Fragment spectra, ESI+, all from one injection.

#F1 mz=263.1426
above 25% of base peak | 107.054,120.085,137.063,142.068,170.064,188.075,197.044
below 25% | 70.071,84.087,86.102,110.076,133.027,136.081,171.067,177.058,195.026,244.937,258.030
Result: Best ion formula, uncertain: C11H23N2O3S+. The call may need more than this one scan. RT 149 s.
Peak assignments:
  m/z 188.075 C8H14NO2S+ loss of C3H9NO
  m/z 177.058 C7H13O3S+ loss of C4H10N2
  m/z 170.064 C8H12NOS+ loss of C3H11NO2
  m/z 137.063 C5H13O2S+ loss of C6H10N2O
  m/z 136.081 C5H14NOS+ loss of C6H9NO2
  m/z 120.085 C5H14NS+ loss of C6H9NO3
  m/z 107.054 C4H11OS+ loss of C7H12N2O2

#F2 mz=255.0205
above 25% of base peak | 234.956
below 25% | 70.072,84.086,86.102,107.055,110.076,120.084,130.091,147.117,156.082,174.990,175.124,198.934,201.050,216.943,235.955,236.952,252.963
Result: Likely inorganic or metal-containing ion. RT 151 s.

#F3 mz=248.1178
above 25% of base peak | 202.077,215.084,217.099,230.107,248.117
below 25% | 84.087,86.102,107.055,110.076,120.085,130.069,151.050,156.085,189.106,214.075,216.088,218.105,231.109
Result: Losses from the precursor: H2O to 230.107, C2H6O to 202.077. RT 152 s.

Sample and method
MS platform: impact
Study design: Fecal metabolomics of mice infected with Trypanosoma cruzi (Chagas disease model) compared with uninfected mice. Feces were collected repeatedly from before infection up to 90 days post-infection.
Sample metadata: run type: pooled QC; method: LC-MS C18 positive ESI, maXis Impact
Keywords: Chagas, fecal, Trypanosoma cruzi
